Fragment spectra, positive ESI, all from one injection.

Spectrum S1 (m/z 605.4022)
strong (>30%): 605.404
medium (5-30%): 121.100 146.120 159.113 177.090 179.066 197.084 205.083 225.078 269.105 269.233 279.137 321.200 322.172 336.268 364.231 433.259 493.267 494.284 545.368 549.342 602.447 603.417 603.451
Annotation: Ion formula probably C33H58NaO8+. A better scan would help confirm this. Eluted at 717 s.

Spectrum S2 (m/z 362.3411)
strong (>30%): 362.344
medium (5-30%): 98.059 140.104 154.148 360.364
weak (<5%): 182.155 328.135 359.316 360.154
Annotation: Tentatively the lipid FA 20:2 amide of pyrrolidine (C24H43NO, [M+H]+). Eluted at 718 s.

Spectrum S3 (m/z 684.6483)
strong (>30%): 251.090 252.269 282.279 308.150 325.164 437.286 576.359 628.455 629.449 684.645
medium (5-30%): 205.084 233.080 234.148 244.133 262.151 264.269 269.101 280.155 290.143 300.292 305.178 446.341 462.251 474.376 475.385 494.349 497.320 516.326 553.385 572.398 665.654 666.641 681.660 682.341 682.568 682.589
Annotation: Ion formula probably C42H86NO5+. A better scan would help confirm this. Eluted at 718 s.

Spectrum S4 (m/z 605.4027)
strong (>30%): 605.403 [C33H58NaO8+ precursor]
medium (5-30%): 161.060 [C10H9O2+] 179.070 [C10H11O3+] 207.066 [C11H11O4+] 225.076 [C11H13O5+] 321.129 381.152 [C17H26NaO8+] 433.257 [C23H38NaO6+] 493.276 [C25H42NaO8+] 494.278 545.383 603.457
weak (<5%): 133.063 135.043 151.074 162.062 180.076 189.055 [C11H9O3+] 197.080 208.068 226.080 227.081 265.067 281.137 322.135 377.194 [C19H30NaO6+] 382.157 403.288 432.249 434.259 489.315 [C27H46NaO6+] 490.317 495.278 546.387 547.384 549.339
Annotation: Ion formula probably C33H58NaO8+. Eluted at 721 s.

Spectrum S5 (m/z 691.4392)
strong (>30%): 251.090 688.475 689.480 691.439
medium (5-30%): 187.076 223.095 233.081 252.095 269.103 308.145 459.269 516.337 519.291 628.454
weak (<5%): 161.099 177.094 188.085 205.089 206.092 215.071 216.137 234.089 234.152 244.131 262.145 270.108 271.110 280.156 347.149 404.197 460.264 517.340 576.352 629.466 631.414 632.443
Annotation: Ion formula probably C37H64NaO10+. Eluted at 721 s.

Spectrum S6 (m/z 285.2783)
strong (>30%): 257.248 [C16H33O2+ (loss of C2H4)]
medium (5-30%): 132.114 149.135 225.167 243.135 258.252 259.249 275.257 285.276 [C18H37O2+ precursor]
weak (<5%): 237.224 [C16H29O+ (loss of C2H8O)]
Annotation: [M+H]+ of C18H36O2; probably ethyl hexadecanoate, CCCCCCCCCCCCCCCC(=O)OCC or a near isomer. Class: Fatty Acyls. Eluted at 722 s.
Possible structures for C18H36O2 [M+H]+ (probability): ethyl hexadecanoate, CCCCCCCCCCCCCCCC(=O)OCC: 0.72; other: 0.28

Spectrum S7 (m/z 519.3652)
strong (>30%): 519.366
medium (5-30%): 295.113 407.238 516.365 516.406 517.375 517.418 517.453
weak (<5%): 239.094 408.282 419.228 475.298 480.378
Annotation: Ion formula probably C29H52NaO6+. A better scan would help confirm this. Eluted at 730 s.

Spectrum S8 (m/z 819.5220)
strong (>30%): 816.558 819.522 [C44H76NaO12+ precursor]
medium (5-30%): 213.091 259.096 265.104 277.102 283.119 [C14H19O6+] 287.099 [C9H19O10+] 305.100 306.109 323.113 324.112 587.370 [C29H56NaO10+] 647.383 [C34H56NaO10+] 704.445 707.379 757.528 [C43H74NaO9+ (loss of CH2O3)] 759.503 [C42H72NaO10+ (loss of C2H4O2)] 760.513 761.505 816.660 817.557
weak (<5%): 205.135 231.101 237.113 [C13H17O4+] 260.072 263.095 281.099 288.160 295.117 338.152 379.168 389.202 [C15H33O11+] 475.236 703.419 755.545
Annotation: Ion C44H76NaO12+, likely [M+Na]+ of C44H76O12; structure open. A better scan would help confirm this. Eluted at 754 s.

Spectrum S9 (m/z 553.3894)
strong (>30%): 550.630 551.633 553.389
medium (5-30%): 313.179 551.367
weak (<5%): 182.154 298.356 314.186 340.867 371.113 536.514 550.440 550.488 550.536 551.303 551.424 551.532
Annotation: Ion formula probably C30H58NaO5S+. A better scan would help confirm this. Eluted at 760 s.

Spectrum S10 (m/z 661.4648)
strong (>30%): 661.465 [C37H66NaO8+ precursor]
medium (5-30%): 225.076 377.198 [C19H30NaO6+] 549.342 [C29H50NaO8+]
weak (<5%): 99.042 [C3H8NaO2+] 109.131 110.098 122.096 153.084 197.084 205.086 [C12H13O3+] 207.063 223.095 226.080 234.159 291.194 325.091 326.091 361.218 378.199 419.202 [C21H32NaO7+] 437.217 [C21H34NaO8+] 438.226 439.214 489.313 547.384 550.346 551.339 601.448 602.452 641.580 657.448 658.506 659.472 659.510 659.570
Annotation: Ion formula probably C37H66NaO8+. Eluted at 779 s.

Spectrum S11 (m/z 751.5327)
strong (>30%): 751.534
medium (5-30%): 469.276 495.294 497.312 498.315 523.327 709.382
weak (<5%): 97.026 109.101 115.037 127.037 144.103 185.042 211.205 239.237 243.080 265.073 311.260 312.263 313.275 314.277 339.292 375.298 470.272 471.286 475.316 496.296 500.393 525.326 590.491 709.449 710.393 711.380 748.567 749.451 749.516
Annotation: Ion formula probably C41H77NaO8P+. This ion alone may not settle the call. Eluted at 803 s.

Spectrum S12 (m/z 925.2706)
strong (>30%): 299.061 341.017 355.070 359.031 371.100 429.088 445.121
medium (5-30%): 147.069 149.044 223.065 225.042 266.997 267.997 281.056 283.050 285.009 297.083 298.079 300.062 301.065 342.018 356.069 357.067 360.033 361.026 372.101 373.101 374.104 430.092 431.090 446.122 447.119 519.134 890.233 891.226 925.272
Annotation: Reads as siloxane background ion. Eluted at 819 s.

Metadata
Organism or sample type: Cyanobacteria
Mass spectrometer: maXis
Preparation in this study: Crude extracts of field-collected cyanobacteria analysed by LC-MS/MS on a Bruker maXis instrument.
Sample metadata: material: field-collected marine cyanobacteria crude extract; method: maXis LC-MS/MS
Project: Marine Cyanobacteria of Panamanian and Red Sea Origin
